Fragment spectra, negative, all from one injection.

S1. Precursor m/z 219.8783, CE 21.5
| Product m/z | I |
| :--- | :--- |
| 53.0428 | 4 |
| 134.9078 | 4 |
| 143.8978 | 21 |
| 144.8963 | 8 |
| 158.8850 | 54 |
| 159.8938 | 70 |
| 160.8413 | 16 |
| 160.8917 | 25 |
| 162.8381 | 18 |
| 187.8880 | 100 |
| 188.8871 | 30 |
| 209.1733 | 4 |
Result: Reads as inorganic or metal-containing ion. Confidence 0.80. RT 2167 s.

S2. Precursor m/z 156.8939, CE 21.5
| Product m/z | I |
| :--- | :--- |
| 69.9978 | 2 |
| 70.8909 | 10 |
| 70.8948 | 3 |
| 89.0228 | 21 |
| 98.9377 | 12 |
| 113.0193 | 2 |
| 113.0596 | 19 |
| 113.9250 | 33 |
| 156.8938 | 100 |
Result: Reads as inorganic or metal-containing ion. Confidence 0.80. The spectrum may be mixed. RT 2168 s.

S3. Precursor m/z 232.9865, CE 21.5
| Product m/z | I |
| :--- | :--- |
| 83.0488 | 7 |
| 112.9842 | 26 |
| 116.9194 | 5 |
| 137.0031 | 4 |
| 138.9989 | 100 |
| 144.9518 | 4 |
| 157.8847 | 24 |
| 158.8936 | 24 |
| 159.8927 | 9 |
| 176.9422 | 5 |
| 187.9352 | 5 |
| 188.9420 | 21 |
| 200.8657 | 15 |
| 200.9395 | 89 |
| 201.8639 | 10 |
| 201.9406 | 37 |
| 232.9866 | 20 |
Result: Reads as inorganic or metal-containing ion. Confidence 0.80. The spectrum may be mixed. RT 2166 s.

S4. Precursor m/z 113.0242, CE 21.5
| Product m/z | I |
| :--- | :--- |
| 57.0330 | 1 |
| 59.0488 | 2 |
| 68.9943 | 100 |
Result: Tentative composition C5H5O3-. A better scan would help confirm this. Some main peaks are unassigned, so the spectrum may be mixed. The spectrum may be mixed. RT 2168 s.

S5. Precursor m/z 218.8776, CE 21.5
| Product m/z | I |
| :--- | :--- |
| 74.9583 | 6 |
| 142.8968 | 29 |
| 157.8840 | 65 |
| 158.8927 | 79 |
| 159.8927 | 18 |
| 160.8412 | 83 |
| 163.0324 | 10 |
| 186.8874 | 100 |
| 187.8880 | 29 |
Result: Reads as inorganic or metal-containing ion. Confidence 0.80. RT 2167 s.

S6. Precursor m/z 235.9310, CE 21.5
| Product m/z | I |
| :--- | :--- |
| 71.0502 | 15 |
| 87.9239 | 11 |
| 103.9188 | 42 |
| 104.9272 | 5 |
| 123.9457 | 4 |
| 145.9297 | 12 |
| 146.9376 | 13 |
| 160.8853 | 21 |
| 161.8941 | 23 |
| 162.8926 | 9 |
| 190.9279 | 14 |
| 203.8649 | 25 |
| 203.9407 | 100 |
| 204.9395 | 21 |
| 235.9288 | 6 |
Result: Reads as inorganic or metal-containing ion. Confidence 0.80. The spectrum may be mixed. RT 2167 s.

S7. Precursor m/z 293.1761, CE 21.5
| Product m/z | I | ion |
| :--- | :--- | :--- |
| 64.0152 | 2 |  |
| 71.0123 | 8 |  |
| 112.9844 | 17 |  |
| 113.9769 | 2 |  |
| 115.0064 | 3 |  |
| 166.8902 | 9 |  |
| 220.1463 | 10 |  |
| 221.1543 | 61 | C14H21O2- loss of C3H4O2 |
| 236.1050 | 100 | C13H16O4-• |
| 240.9282 | 3 |  |
| 260.8498 | 4 |  |
| 260.8779 | 81 |  |
| 261.8837 | 3 |  |
| 293.1772 | 49 | precursor |
Result: Likely formula C17H26O4 ([M-H]-, ion C17H25O4-). A better scan would help confirm this. Confidence 0.86. RT 2167 s.

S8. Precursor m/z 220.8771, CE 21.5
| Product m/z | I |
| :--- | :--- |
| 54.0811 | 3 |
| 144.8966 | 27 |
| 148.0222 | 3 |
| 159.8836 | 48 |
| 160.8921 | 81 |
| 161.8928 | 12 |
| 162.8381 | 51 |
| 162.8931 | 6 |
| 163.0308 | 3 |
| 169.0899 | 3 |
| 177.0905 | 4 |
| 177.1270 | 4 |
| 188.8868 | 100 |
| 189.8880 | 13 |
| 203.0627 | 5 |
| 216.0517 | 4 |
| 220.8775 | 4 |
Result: Reads as inorganic or metal-containing ion. Confidence 0.80. RT 2167 s.

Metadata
Organism: Solanum lycopersicum
MS platform: Thermo Q Exactive Plus Orbitrap
Treatment: control (no waterlogging)
Strain: Moneymaker
Method: C30 reversed phase, negative mode
Material: roots
Extract: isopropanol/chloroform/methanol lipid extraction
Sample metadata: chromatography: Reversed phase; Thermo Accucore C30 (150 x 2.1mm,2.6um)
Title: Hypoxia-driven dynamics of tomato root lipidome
